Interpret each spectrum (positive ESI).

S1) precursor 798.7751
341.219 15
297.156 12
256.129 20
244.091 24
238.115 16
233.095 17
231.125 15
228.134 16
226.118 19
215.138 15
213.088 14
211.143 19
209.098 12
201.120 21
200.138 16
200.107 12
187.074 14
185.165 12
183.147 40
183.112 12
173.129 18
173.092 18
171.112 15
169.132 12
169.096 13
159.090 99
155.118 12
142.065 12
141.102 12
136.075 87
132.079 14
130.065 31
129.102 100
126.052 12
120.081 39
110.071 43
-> Low-mass fragments fit 142.065 C10H8N+, 130.065 C9H8N+. Formula: undetermined. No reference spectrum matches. Retention time: 7.2 min.

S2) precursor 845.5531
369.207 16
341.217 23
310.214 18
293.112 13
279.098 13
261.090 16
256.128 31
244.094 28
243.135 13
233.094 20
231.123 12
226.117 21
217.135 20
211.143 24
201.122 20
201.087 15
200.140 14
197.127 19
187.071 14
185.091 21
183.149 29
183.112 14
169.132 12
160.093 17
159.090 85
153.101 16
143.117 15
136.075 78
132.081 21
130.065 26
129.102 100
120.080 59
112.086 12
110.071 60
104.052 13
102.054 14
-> Low-mass fragments fit 132.081 C9H10N+, 130.065 C9H8N+, 102.054 C4H8NO2+. Formula: undetermined. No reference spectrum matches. Retention time: 7.2 min.

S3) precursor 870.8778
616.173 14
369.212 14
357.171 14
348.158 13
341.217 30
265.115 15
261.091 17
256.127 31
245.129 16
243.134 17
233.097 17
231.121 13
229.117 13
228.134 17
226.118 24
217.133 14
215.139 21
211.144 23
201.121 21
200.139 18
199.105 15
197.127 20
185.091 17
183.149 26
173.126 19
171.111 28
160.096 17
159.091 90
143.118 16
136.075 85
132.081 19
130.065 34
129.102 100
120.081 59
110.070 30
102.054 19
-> Low-mass fragments fit 132.081 C9H10N+, 130.065 C9H8N+, 102.054 C4H8NO2+. Formula: undetermined. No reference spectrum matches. Retention time: 7.2 min.

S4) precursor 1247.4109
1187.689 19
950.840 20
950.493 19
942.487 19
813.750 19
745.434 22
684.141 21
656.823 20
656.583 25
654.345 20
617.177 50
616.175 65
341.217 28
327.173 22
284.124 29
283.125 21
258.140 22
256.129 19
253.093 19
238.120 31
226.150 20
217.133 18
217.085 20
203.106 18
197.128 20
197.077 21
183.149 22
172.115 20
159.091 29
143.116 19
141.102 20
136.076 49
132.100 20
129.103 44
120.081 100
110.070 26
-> Formula: undetermined. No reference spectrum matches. Retention time: 7.2 min.

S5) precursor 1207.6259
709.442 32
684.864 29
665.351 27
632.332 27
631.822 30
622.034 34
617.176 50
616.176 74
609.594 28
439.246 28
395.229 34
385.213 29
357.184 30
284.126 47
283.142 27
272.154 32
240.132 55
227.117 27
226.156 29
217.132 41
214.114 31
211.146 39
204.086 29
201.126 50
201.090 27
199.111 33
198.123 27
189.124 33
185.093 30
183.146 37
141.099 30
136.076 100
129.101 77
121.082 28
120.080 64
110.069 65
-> Likely formula C33H44N4O6 ([2M+Na]+, ion C66H88N8NaO12+). This ion alone may not settle the call. Retention time: 7.2 min.
Peak assignments: 141.099 C5H14N2NaO+; 183.146 C8H20N2NaO+; 185.093 C11H14NaO+; 189.124 C11H18NaO+; 199.111 C14H15O+; 201.090 C13H13O2+; 201.126 C14H17O+; 227.117 C14H15N2O+; 272.154 C7H22N5O6+

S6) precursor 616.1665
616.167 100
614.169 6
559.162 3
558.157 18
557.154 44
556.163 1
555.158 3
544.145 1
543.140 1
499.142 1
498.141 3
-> Formula candidates: C29H30NO14+ (84% of fragment height). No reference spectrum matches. Retention time: 7.3 min.

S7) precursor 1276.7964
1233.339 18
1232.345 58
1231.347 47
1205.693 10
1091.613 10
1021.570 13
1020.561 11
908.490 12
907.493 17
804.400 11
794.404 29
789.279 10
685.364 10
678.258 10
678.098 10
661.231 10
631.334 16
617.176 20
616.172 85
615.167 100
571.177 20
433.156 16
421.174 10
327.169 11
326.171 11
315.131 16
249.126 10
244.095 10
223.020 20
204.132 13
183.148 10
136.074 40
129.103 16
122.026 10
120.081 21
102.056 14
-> Low-mass fragments fit 102.056 C4H8NO2+. Formula: undetermined. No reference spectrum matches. Retention time: 7.3 min.

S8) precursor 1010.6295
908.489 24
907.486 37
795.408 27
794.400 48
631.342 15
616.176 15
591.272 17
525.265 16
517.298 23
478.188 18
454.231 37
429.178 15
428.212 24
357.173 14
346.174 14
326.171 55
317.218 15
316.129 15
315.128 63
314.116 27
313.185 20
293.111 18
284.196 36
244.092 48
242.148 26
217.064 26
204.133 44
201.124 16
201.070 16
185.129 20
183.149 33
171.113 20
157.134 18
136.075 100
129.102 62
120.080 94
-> Low-mass fragments fit 157.134 C8H17N2O+. Formula: undetermined. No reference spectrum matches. Retention time: 7.4 min.

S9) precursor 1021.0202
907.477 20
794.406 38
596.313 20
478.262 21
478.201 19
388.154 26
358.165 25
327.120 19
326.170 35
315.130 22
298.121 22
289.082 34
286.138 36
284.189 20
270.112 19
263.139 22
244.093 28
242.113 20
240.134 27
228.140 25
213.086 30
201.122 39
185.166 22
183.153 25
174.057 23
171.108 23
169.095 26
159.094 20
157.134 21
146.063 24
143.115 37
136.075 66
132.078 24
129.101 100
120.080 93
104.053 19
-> Low-mass fragments fit 157.134 C8H17N2O+. Formula: undetermined. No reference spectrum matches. Retention time: 7.5 min.

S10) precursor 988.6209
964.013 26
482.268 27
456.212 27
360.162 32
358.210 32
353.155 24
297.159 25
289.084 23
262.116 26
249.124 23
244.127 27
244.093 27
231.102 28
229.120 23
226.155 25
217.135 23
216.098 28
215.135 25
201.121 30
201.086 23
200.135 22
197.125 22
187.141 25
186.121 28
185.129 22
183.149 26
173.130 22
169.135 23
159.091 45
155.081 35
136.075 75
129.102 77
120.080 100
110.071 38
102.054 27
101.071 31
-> Low-mass fragments fit 102.054 C4H8NO2+, 101.071 C4H9N2O+. Formula: undetermined. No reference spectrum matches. Retention time: 7.6 min.

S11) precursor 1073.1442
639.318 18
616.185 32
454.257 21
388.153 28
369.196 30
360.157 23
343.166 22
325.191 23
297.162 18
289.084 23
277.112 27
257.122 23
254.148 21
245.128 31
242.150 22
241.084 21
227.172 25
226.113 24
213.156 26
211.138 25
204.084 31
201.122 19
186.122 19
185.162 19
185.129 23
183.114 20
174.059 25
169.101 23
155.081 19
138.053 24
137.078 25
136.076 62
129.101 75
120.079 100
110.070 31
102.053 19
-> Low-mass fragments fit 169.101 C13H13+, 136.076 C8H10NO+. Formula: undetermined. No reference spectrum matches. Retention time: 7.6 min.

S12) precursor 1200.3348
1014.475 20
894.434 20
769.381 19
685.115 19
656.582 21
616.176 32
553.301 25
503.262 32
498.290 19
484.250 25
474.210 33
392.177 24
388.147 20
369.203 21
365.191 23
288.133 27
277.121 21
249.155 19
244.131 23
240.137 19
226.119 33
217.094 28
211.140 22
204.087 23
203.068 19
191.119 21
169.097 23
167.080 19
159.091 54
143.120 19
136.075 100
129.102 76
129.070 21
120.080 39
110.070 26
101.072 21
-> Low-mass fragments fit 129.070 C10H9+, 101.072 C4H9N2O+. Formula: undetermined. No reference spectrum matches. Retention time: 7.6 min.

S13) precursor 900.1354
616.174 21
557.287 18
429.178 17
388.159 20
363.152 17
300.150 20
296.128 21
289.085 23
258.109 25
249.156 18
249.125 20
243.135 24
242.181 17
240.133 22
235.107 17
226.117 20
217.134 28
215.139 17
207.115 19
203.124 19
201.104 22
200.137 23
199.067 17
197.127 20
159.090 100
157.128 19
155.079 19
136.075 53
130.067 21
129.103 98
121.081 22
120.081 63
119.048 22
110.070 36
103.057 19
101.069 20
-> Formula: undetermined. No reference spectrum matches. Retention time: 7.6 min.

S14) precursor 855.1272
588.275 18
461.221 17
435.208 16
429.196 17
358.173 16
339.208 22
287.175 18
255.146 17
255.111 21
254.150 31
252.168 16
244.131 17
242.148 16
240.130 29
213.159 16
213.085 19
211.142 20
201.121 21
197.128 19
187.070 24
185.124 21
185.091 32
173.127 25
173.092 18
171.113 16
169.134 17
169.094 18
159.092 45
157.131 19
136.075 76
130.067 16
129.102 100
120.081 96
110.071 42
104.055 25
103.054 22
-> Low-mass fragments fit 169.134 C9H17N2O+, 103.054 C8H7+. Formula: undetermined. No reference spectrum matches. Retention time: 7.7 min.

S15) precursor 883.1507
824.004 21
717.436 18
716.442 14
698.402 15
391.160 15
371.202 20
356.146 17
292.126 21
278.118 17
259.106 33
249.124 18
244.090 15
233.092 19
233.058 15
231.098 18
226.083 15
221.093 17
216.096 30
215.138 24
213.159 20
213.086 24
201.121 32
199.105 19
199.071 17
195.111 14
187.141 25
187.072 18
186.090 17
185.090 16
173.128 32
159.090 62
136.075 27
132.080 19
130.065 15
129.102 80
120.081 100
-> Low-mass fragments fit 130.065 C9H8N+. Formula: undetermined. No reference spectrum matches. Retention time: 7.7 min.

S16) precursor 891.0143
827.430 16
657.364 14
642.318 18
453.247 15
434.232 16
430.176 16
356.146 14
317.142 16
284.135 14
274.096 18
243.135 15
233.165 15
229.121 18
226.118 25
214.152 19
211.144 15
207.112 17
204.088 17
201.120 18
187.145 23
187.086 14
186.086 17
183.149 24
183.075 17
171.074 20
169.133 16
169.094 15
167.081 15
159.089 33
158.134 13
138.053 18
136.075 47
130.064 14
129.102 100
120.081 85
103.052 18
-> Formula: undetermined. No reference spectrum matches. Retention time: 7.8 min.

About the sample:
Organism or sample type: Homo sapiens
Instrument: maXis
Material: gastrointestinal mucosal biopsy or stool
Method: aqueous extract, maXis
Title: Human dataset
MassIVE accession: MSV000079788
